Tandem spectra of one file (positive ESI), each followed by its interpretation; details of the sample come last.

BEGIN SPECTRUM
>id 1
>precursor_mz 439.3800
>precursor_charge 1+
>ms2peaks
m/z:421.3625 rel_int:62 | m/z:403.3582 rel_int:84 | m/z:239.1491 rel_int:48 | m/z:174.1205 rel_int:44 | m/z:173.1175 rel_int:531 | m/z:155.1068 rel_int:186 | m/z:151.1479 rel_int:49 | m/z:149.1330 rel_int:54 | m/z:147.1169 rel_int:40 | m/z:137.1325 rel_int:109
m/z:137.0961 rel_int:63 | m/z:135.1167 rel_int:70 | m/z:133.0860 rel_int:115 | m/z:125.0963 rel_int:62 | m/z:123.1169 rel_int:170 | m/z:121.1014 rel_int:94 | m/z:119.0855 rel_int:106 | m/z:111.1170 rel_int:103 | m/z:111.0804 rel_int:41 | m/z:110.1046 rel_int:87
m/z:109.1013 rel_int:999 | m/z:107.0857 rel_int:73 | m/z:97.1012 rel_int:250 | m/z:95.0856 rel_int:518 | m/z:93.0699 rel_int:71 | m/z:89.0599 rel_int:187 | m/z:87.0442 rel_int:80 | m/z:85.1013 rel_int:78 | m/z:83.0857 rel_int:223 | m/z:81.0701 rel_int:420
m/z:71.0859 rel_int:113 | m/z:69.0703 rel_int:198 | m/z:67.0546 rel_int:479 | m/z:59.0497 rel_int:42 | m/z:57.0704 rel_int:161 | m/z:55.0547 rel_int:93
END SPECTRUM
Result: Low-mass fragments fit 149.1330 C11H17+, 137.1325 C10H17+, 135.1167 C10H15+, 123.1169 C9H15+, 121.1014 C9H13+, 119.0855 C9H11+, 111.1170 C8H15+, 109.1013 C8H13+, 107.0857 C8H11+, 97.1012 C7H13+, 95.0856 C7H11+, 93.0699 C7H9+, 89.0599 C4H9O2+, 87.0442 C4H7O2+, 85.1013 C6H13+, 83.0857 C6H11+, 81.0701 C6H9+, 71.0859 C5H11+, 69.0703 C5H9+, 67.0546 C5H7+, 57.0704 C4H9+, 55.0547 C4H7+. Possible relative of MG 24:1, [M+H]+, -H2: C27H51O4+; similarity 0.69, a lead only. Retention 324 s.

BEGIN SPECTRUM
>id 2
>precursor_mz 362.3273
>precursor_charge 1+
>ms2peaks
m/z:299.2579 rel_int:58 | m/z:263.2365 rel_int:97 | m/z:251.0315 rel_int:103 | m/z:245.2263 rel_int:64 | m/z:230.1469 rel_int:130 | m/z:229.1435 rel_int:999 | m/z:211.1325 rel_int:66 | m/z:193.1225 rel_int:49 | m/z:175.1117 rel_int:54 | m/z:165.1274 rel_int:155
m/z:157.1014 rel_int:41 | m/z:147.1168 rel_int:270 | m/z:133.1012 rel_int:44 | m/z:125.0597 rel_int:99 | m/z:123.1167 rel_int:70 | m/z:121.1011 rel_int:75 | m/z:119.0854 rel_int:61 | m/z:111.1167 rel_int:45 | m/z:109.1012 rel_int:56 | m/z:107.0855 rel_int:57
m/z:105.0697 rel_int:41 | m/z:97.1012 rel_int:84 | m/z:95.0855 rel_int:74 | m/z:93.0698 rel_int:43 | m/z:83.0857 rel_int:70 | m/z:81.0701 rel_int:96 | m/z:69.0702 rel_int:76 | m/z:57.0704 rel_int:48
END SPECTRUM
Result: Ion formula probably C20H44NO4+. A better scan would help confirm this. Some main peaks are unassigned, so the spectrum may be mixed. Retention 217 s.

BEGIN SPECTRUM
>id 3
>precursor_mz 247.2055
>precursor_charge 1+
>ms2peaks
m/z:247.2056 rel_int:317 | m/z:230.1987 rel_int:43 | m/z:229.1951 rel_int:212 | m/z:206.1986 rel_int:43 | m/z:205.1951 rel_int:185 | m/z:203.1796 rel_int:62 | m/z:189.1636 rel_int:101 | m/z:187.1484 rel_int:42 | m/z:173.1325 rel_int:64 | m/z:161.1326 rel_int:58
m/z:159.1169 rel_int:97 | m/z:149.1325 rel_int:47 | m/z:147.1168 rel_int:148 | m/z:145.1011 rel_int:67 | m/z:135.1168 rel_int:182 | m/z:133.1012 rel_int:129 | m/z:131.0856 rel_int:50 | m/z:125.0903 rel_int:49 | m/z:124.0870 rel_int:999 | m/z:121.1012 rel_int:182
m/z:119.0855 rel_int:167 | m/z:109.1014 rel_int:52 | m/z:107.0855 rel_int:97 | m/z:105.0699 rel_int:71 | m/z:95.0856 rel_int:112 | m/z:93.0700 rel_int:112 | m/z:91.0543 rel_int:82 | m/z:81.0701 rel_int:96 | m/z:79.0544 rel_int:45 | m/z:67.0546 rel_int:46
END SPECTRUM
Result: Ion formula C17H27O+; adduct and structure open. Retention 264 s.
Annotated peaks: m/z 247.2056 precursor; m/z 229.1951 C17H25+ loss of H2O; m/z 205.1951 C15H25+ loss of C2H2O; m/z 203.1796 C15H23+ loss of C2H4O; m/z 189.1636 C14H21+ loss of C3H6O; m/z 187.1484 C14H19+ loss of C3H8O; m/z 173.1325 C13H17+ loss of C4H10O; m/z 161.1326 C12H17+ loss of C5H10O; m/z 159.1169 C12H15+ loss of C5H12O; m/z 149.1325 C11H17+ loss of C6H10O; m/z 147.1168 C11H15+ loss of C6H12O; m/z 145.1011 C11H13+ loss of C6H14O; m/z 135.1168 C10H15+ loss of C7H12O; m/z 133.1012 C10H13+ loss of C7H14O; m/z 131.0856 C10H11+ loss of C7H16O; m/z 121.1012 C9H13+ loss of C8H14O; m/z 119.0855 C9H11+ loss of C8H16O; m/z 109.1014 C8H13+ loss of C9H14O; m/z 107.0855 C8H11+ loss of C9H16O; m/z 105.0699 C8H9+ loss of C9H18O; m/z 95.0856 C7H11+ loss of C10H16O; m/z 93.0700 C7H9+ loss of C10H18O; m/z 91.0543 C7H7+ loss of C10H20O; m/z 81.0701 C6H9+ loss of C11H18O; m/z 79.0544 C6H7+ loss of C11H20O; m/z 67.0546 C5H7+ loss of C12H20O

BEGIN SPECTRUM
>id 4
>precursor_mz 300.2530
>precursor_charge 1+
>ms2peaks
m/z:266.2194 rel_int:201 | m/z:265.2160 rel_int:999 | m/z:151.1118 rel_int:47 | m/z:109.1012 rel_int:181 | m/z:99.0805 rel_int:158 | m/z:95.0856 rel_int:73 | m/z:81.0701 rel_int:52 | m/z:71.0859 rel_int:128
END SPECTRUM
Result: Likely formula C17H30O3 ([M+NH4]+, ion C17H34NO3+). Retention 237 s.
Annotated peaks: m/z 265.2160 C17H29O2+ loss of H2O + NH3; m/z 151.1118 C10H15O+ loss of C7H19NO2; m/z 109.1012 C8H13+ loss of C9H21NO3; m/z 99.0805 C6H11O+; m/z 95.0856 C7H11+; m/z 81.0701 C6H9+; m/z 71.0859 C5H11+

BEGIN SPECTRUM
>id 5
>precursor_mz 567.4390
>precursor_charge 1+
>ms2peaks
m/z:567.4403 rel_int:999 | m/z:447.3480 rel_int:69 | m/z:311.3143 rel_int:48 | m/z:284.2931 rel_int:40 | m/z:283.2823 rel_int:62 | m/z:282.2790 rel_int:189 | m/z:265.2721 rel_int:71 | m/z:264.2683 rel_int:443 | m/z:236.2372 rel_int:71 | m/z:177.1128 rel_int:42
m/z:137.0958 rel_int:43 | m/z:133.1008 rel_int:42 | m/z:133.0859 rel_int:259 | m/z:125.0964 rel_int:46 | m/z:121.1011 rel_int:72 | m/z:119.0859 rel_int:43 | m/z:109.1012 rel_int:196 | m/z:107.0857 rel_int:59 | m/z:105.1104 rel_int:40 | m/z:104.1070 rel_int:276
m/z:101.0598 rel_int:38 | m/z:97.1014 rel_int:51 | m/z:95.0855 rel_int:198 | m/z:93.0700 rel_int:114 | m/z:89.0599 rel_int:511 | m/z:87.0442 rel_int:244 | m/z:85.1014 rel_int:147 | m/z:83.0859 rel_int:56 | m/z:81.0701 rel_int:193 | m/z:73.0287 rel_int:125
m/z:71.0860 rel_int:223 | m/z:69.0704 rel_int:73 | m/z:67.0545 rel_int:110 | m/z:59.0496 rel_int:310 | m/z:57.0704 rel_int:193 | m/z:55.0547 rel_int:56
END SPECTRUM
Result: Low-mass fragments fit 133.1008 C10H13+, 121.1011 C9H13+, 119.0859 C9H11+, 109.1012 C8H13+, 107.0857 C8H11+, 104.1070 C5H14NO+, 97.1014 C7H13+, 95.0855 C7H11+, 93.0700 C7H9+, 89.0599 C4H9O2+, 87.0442 C4H7O2+, 85.1014 C6H13+, 83.0859 C6H11+, 81.0701 C6H9+, 73.0287 C3H5O2+, 71.0860 C5H11+, 69.0704 C5H9+, 67.0545 C5H7+, 59.0496 C3H7O+, 57.0704 C4H9+, 55.0547 C4H7+. Retention 325 s.

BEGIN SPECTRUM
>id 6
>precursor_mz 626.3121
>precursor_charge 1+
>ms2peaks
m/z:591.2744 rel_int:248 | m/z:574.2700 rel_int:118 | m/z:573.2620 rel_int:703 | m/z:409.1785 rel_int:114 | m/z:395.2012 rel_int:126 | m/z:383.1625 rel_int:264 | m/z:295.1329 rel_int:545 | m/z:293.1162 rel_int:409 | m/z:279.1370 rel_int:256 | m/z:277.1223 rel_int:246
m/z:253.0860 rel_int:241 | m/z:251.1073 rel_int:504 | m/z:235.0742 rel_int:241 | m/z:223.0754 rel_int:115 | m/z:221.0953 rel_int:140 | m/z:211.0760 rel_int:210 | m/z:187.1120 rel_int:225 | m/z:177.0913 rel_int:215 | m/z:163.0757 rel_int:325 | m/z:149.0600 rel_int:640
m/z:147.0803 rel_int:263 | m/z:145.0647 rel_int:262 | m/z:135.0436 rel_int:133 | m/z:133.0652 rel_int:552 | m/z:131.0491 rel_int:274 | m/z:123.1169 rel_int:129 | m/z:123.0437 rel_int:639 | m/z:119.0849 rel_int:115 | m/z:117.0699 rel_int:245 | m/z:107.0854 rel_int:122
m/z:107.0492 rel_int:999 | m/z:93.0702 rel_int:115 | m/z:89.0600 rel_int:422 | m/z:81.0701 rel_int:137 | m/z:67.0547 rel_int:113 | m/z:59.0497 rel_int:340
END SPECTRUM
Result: Ion formula probably C27H44N7O10+. This spectrum alone may not be enough to confirm it. Retention 221 s.
Annotated peaks: m/z 591.2744 C27H39N6O9+ loss of H2O + NH3; m/z 409.1785 C14H27N5O9+•; m/z 295.1329 C19H19O3+; m/z 277.1223 C19H17O2+; m/z 253.0860 C16H13O3+; m/z 251.1073 C17H15O2+; m/z 223.0754 C15H11O2+; m/z 221.0953 C16H13O+; m/z 211.0760 C14H11O2+; m/z 187.1120 C13H15O+; m/z 177.0913 C11H13O2+; m/z 163.0757 C10H11O2+; m/z 149.0600 C9H9O2+; m/z 147.0803 C10H11O+; m/z 145.0647 C10H9O+; m/z 135.0436 C8H7O2+; m/z 133.0652 C9H9O+; m/z 131.0491 C9H7O+; m/z 123.1169 C9H15+; m/z 123.0437 C7H7O2+; m/z 119.0849 C9H11+; m/z 117.0699 C9H9+; m/z 107.0854 C8H11+; m/z 107.0492 C7H7O+; m/z 93.0702 C7H9+; m/z 89.0600 C4H9O2+; m/z 81.0701 C6H9+; m/z 67.0547 C5H7+; m/z 59.0497 C3H7O+

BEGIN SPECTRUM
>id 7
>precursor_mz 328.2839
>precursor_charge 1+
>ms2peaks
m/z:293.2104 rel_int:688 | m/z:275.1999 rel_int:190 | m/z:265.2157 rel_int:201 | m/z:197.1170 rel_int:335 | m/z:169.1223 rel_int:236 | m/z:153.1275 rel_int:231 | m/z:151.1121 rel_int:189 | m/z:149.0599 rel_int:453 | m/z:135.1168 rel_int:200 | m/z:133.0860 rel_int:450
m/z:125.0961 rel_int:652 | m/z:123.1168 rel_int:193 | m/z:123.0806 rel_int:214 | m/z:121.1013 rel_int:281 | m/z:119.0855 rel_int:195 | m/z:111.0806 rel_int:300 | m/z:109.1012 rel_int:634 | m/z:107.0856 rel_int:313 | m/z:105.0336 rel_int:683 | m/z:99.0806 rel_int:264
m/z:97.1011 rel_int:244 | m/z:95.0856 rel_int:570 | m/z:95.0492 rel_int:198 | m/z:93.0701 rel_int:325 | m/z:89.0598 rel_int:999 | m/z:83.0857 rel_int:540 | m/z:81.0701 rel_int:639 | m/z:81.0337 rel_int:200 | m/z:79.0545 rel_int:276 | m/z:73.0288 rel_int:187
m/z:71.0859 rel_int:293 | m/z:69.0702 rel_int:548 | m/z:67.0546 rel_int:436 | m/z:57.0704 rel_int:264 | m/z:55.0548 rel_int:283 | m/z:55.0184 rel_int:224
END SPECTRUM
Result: Ion formula probably C19H38NO3+. Retention 230 s.
Annotated peaks: m/z 265.2157 C17H29O2+ loss of C2H9NO; m/z 169.1223 C10H17O2+ loss of C9H21NO; m/z 153.1275 C10H17O+ loss of C9H21NO2; m/z 151.1121 C10H15O+ loss of C9H23NO2; m/z 135.1168 C10H15+ loss of C9H23NO3; m/z 125.0961 C8H13O+; m/z 123.1168 C9H15+; m/z 123.0806 C8H11O+; m/z 121.1013 C9H13+; m/z 119.0855 C9H11+; m/z 111.0806 C7H11O+; m/z 109.1012 C8H13+; m/z 107.0856 C8H11+; m/z 105.0336 C7H5O+; m/z 99.0806 C6H11O+; m/z 97.1011 C7H13+; m/z 95.0856 C7H11+; m/z 95.0492 C6H7O+; m/z 93.0701 C7H9+; m/z 83.0857 C6H11+; m/z 81.0701 C6H9+; m/z 81.0337 C5H5O+; m/z 79.0545 C6H7+; m/z 73.0288 C3H5O2+; m/z 71.0859 C5H11+; m/z 69.0702 C5H9+; m/z 67.0546 C5H7+; m/z 57.0704 C4H9+; m/z 55.0548 C4H7+; m/z 55.0184 C3H3O+

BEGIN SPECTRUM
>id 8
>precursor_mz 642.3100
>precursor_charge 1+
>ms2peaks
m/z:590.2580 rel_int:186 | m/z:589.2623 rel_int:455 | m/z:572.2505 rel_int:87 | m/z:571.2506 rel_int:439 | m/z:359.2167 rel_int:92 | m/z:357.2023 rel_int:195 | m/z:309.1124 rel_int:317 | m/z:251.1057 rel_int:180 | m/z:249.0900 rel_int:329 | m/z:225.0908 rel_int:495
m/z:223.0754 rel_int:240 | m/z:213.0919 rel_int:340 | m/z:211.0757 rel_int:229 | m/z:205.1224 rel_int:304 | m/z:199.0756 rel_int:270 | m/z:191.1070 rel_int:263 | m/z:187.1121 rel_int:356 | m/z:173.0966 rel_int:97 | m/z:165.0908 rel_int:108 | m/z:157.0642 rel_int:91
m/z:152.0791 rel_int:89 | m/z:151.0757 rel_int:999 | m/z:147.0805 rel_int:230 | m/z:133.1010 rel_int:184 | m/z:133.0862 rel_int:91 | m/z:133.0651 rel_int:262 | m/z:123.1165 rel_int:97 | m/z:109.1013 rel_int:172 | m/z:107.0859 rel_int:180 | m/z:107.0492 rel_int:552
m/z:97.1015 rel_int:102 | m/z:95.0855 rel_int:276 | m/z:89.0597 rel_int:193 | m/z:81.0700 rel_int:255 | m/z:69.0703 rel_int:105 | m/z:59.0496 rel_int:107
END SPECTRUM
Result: Low-mass fragments fit 133.1010 C10H13+, 123.1165 C9H15+, 109.1013 C8H13+, 107.0859 C8H11+, 97.1015 C7H13+, 95.0855 C7H11+, 89.0597 C4H9O2+, 81.0700 C6H9+, 69.0703 C5H9+, 59.0496 C3H7O+. Candidate ion formulas, none certain: C31H48NO13+ (score 0.17, explains 100%). Retention 219 s.

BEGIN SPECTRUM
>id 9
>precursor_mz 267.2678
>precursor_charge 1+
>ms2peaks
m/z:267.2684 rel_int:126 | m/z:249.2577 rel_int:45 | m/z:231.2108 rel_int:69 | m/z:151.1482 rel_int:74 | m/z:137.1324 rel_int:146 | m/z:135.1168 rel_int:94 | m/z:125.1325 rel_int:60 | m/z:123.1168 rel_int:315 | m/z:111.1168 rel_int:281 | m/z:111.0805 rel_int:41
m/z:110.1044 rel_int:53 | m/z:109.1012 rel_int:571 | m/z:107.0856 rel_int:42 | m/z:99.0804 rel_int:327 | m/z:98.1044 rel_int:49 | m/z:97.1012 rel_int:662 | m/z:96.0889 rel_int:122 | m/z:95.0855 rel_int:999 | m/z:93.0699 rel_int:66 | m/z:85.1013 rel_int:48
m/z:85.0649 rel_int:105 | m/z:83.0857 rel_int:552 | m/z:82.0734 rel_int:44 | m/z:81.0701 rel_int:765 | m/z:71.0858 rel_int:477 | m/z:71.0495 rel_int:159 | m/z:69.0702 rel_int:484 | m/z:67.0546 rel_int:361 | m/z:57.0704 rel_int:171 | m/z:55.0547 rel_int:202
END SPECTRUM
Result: Tentatively the lipid FOH 18:2 (C18H34O, [M+H]+). Retention 266 s.
Annotated peaks: m/z 267.2684 precursor; m/z 249.2577 C18H33+ loss of H2O; m/z 151.1482 C11H19+ loss of C7H16O; m/z 137.1324 C10H17+ loss of C8H18O; m/z 135.1168 C10H15+ loss of C8H20O; m/z 125.1325 C9H17+ loss of C9H18O; m/z 123.1168 C9H15+ loss of C9H20O; m/z 111.1168 C8H15+ loss of C10H20O; m/z 111.0805 C7H11O+ loss of C11H24; m/z 109.1012 C8H13+ loss of C10H22O; m/z 107.0856 C8H11+ loss of C10H24O; m/z 99.0804 C6H11O+ loss of C12H24; m/z 97.1012 C7H13+ loss of C11H22O; m/z 95.0855 C7H11+ loss of C11H24O; m/z 93.0699 C7H9+ loss of C11H26O; m/z 85.1013 C6H13+ loss of C12H22O; m/z 85.0649 C5H9O+ loss of C13H26; m/z 83.0857 C6H11+ loss of C12H24O; m/z 81.0701 C6H9+ loss of C12H26O; m/z 71.0858 C5H11+ loss of C13H24O; m/z 71.0495 C4H7O+ loss of C14H28; m/z 69.0702 C5H9+ loss of C13H26O; m/z 67.0546 C5H7+; m/z 57.0704 C4H9+; m/z 55.0547 C4H7+

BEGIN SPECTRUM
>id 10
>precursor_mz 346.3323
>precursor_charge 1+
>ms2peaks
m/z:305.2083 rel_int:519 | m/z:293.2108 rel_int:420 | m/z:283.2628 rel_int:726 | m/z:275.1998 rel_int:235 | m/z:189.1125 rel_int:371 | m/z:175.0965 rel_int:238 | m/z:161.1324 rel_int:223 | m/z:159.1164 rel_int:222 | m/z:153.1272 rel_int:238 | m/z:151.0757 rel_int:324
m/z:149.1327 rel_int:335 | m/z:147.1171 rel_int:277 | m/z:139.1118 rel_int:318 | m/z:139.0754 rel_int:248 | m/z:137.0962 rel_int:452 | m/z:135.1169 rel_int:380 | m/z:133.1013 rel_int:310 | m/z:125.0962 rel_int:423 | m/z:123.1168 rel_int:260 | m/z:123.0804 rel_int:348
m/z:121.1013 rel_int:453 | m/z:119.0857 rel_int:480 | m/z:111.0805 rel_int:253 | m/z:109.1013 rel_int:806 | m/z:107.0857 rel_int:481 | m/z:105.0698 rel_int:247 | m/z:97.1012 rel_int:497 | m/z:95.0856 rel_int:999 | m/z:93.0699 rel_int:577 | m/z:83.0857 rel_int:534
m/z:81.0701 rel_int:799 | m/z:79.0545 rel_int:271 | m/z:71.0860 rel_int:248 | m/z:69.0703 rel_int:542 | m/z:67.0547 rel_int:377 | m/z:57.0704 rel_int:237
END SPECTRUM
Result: Low-mass fragments fit 135.1169 C10H15+, 133.1013 C10H13+, 123.1168 C9H15+, 121.1013 C9H13+, 119.0857 C9H11+, 109.1013 C8H13+, 107.0857 C8H11+, 105.0698 C8H9+, 97.1012 C7H13+, 95.0856 C7H11+, 93.0699 C7H9+, 83.0857 C6H11+, 81.0701 C6H9+, 79.0545 C6H7+, 71.0860 C5H11+, 69.0703 C5H9+, 67.0547 C5H7+, 57.0704 C4H9+. Candidate ion formulas, none certain: C20H44NO3+ (score 0.40, explains 86%). Retention 228 s.

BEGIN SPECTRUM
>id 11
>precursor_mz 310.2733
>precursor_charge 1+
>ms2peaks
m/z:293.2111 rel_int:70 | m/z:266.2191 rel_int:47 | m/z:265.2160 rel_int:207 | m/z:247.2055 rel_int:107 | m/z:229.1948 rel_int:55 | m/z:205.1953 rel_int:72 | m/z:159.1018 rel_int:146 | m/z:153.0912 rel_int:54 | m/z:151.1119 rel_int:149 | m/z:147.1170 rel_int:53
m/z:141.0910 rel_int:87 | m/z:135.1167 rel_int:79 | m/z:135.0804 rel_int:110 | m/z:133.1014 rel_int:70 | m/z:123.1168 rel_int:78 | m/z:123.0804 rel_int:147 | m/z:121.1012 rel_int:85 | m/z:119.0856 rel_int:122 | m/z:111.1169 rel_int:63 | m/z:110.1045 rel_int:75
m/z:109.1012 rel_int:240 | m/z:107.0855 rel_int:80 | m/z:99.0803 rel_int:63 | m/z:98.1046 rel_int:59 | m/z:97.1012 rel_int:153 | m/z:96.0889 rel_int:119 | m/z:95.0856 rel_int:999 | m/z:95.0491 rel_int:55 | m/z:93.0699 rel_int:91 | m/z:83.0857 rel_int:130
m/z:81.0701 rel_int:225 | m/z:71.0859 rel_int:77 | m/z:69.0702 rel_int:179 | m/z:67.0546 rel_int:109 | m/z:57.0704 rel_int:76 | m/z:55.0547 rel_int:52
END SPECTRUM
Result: Ion formula probably C19H36NO2+. Retention 264 s.
Annotated peaks: m/z 265.2160 C17H29O2+ loss of C2H7N; m/z 247.2055 C17H27O+ loss of C2H9NO; m/z 229.1948 C17H25+ loss of C2H11NO2; m/z 205.1953 C15H25+ loss of C4H11NO2; m/z 153.0912 C9H13O2+ loss of C10H23N; m/z 151.1119 C10H15O+ loss of C9H21NO; m/z 147.1170 C11H15+ loss of C8H21NO2; m/z 141.0910 C8H13O2+ loss of C11H23N; m/z 135.1167 C10H15+ loss of C9H21NO2; m/z 135.0804 C9H11O+ loss of C10H25NO; m/z 133.1014 C10H13+ loss of C9H23NO2; m/z 123.1168 C9H15+ loss of C10H21NO2; m/z 123.0804 C8H11O+ loss of C11H25NO; m/z 121.1012 C9H13+ loss of C10H23NO2; m/z 119.0856 C9H11+ loss of C10H25NO2; m/z 111.1169 C8H15+ loss of C11H21NO2; m/z 109.1012 C8H13+; m/z 107.0855 C8H11+; m/z 99.0803 C6H11O+; m/z 97.1012 C7H13+; m/z 95.0856 C7H11+; m/z 95.0491 C6H7O+; m/z 93.0699 C7H9+; m/z 83.0857 C6H11+; m/z 81.0701 C6H9+; m/z 71.0859 C5H11+; m/z 69.0702 C5H9+; m/z 67.0546 C5H7+; m/z 57.0704 C4H9+; m/z 55.0547 C4H7+

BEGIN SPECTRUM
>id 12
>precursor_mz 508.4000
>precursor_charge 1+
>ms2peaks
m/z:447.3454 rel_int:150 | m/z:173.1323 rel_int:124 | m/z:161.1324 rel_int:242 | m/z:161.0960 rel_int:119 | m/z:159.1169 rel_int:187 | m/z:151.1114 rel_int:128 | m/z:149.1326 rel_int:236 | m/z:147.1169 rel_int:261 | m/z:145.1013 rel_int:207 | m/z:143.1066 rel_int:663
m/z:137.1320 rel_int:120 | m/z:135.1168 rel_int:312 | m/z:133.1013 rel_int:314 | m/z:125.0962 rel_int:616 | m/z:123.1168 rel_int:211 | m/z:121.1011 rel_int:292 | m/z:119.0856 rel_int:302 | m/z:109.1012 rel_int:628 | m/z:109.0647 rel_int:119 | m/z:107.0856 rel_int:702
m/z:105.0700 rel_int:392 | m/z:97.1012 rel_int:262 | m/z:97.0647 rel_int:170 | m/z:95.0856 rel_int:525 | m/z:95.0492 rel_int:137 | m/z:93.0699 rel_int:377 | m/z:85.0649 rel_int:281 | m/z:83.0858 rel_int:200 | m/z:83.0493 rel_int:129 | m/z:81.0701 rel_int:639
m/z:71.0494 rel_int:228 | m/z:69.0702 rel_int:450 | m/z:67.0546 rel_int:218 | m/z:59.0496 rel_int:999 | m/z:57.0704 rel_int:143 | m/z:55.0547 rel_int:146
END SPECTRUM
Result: Ion formula probably C30H54NO5+. Retention 306 s.
Annotated peaks: m/z 447.3454 C28H47O4+ loss of C2H7NO; m/z 173.1323 C13H17+; m/z 161.1324 C12H17+; m/z 161.0960 C11H13O+; m/z 159.1169 C12H15+; m/z 151.1114 C10H15O+; m/z 149.1326 C11H17+; m/z 147.1169 C11H15+; m/z 145.1013 C11H13+; m/z 143.1066 C8H15O2+; m/z 137.1320 C10H17+; m/z 135.1168 C10H15+; m/z 133.1013 C10H13+; m/z 125.0962 C8H13O+; m/z 123.1168 C9H15+; m/z 121.1011 C9H13+; m/z 119.0856 C9H11+; m/z 109.1012 C8H13+; m/z 109.0647 C7H9O+; m/z 107.0856 C8H11+; m/z 105.0700 C8H9+; m/z 97.1012 C7H13+; m/z 97.0647 C6H9O+; m/z 95.0856 C7H11+; m/z 95.0492 C6H7O+; m/z 93.0699 C7H9+; m/z 85.0649 C5H9O+; m/z 83.0858 C6H11+; m/z 83.0493 C5H7O+; m/z 81.0701 C6H9+; m/z 71.0494 C4H7O+; m/z 69.0702 C5H9+; m/z 67.0546 C5H7+; m/z 59.0496 C3H7O+; m/z 57.0704 C4H9+; m/z 55.0547 C4H7+

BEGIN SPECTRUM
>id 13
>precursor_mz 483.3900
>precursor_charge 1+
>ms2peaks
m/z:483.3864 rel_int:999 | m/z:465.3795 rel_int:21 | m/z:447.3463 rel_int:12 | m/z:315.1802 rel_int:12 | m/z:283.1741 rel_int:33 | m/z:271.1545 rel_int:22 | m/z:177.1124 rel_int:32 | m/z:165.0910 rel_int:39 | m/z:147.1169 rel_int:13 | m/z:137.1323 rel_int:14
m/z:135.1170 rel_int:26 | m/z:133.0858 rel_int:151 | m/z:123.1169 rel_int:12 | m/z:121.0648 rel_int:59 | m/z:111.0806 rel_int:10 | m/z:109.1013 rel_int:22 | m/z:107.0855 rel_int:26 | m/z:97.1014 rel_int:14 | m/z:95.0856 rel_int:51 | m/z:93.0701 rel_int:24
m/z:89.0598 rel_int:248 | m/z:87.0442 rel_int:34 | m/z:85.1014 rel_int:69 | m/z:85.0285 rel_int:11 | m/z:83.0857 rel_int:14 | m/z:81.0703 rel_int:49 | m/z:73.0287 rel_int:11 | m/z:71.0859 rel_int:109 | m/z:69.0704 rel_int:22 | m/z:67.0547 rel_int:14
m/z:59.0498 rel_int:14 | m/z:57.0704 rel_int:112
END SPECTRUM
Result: Ion formula probably C25H55O8+. Another ion of the same compound would help confirm this. Retention 302 s.
Annotated peaks: m/z 483.3864 precursor; m/z 465.3795 C25H53O7+ loss of H2O; m/z 283.1741 C12H27O7+; m/z 177.1124 C8H17O4+; m/z 165.0910 C10H13O2+; m/z 147.1169 C11H15+; m/z 137.1323 C10H17+; m/z 135.1170 C10H15+; m/z 133.0858 C6H13O3+; m/z 123.1169 C9H15+; m/z 121.0648 C8H9O+; m/z 111.0806 C7H11O+; m/z 109.1013 C8H13+; m/z 107.0855 C8H11+; m/z 97.1014 C7H13+; m/z 95.0856 C7H11+; m/z 93.0701 C7H9+; m/z 89.0598 C4H9O2+; m/z 87.0442 C4H7O2+; m/z 85.1014 C6H13+; m/z 85.0285 C4H5O2+; m/z 83.0857 C6H11+; m/z 81.0703 C6H9+; m/z 73.0287 C3H5O2+; m/z 71.0859 C5H11+; m/z 69.0704 C5H9+; m/z 67.0547 C5H7+; m/z 59.0498 C3H7O+; m/z 57.0704 C4H9+

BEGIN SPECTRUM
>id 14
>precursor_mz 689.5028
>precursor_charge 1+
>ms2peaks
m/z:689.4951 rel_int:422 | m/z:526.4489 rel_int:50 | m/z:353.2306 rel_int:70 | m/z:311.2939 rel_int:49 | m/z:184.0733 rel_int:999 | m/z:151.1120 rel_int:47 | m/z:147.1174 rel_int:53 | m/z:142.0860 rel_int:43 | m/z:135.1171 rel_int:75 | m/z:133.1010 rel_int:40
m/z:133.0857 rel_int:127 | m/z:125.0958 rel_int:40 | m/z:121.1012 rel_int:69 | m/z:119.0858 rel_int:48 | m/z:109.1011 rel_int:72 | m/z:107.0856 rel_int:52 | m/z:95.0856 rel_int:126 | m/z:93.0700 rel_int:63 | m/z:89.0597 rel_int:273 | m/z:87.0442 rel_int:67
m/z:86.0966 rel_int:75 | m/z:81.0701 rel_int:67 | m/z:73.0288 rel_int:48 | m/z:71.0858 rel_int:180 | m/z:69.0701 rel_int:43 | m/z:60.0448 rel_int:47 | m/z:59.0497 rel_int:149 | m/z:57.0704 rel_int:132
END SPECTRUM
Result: Low-mass fragments fit 147.1174 C11H15+, 135.1171 C10H15+, 121.1012 C9H13+, 109.1011 C8H13+, 107.0856 C8H11+, 95.0856 C7H11+, 93.0700 C7H9+, 89.0597 C4H9O2+, 87.0442 C4H7O2+, 86.0966 C5H12N+, 81.0701 C6H9+, 71.0858 C5H11+, 59.0497 C3H7O+, 57.0704 C4H9+. Retention 322 s.

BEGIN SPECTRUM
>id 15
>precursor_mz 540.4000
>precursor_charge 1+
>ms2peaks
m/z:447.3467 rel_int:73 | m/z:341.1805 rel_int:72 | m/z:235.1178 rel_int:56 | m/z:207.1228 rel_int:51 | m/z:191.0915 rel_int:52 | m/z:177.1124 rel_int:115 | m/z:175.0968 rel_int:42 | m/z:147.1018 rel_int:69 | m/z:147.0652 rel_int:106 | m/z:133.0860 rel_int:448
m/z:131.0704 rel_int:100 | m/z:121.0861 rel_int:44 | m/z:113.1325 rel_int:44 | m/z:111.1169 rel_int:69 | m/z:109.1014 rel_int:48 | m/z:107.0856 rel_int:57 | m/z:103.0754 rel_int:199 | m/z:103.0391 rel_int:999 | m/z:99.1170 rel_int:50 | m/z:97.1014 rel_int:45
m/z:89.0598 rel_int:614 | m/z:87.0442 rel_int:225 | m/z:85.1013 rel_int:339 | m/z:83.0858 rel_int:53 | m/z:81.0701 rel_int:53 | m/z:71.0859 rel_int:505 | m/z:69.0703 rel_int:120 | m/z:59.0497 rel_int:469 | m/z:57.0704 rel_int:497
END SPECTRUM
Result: Low-mass fragments fit 111.1169 C8H15+, 107.0856 C8H11+, 103.0391 C4H7O3+, 89.0598 C4H9O2+, 87.0442 C4H7O2+, 85.1013 C6H13+, 83.0858 C6H11+, 81.0701 C6H9+, 71.0859 C5H11+, 69.0703 C5H9+, 59.0497 C3H7O+, 57.0704 C4H9+. Candidate ion formulas, none certain: C29H54N3O6+ (score 0.16, explains 97%). Retention 280 s.

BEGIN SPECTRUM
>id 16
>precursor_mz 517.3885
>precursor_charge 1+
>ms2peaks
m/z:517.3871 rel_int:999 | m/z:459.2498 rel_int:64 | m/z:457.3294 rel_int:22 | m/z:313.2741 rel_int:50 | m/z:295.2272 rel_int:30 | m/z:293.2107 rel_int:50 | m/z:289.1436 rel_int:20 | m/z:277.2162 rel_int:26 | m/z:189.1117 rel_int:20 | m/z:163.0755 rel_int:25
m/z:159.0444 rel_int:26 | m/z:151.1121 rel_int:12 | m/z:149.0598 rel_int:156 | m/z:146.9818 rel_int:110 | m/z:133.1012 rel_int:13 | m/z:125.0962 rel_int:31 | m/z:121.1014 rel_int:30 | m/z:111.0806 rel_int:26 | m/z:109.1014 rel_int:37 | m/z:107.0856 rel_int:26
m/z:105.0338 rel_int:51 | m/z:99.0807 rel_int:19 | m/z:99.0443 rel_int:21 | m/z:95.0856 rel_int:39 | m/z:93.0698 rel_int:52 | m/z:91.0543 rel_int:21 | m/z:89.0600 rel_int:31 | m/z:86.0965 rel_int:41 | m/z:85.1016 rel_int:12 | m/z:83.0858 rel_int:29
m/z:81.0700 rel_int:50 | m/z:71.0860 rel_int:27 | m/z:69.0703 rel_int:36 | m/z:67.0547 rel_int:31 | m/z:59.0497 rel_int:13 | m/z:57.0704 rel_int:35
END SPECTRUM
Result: Low-mass fragments fit 133.1012 C10H13+, 121.1014 C9H13+, 109.1014 C8H13+, 107.0856 C8H11+, 95.0856 C7H11+, 93.0698 C7H9+, 91.0543 C7H7+, 89.0600 C4H9O2+, 86.0965 C5H12N+, 85.1016 C6H13+, 83.0858 C6H11+, 81.0700 C6H9+, 71.0860 C5H11+, 69.0703 C5H9+, 67.0547 C5H7+, 59.0497 C3H7O+, 57.0704 C4H9+. Retention 240 s.

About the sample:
Sample origin: Homo sapiens
MS platform: Q Exactive
Material: feces
Time: day 6
Extract: ethanol-water (9:1)
Method: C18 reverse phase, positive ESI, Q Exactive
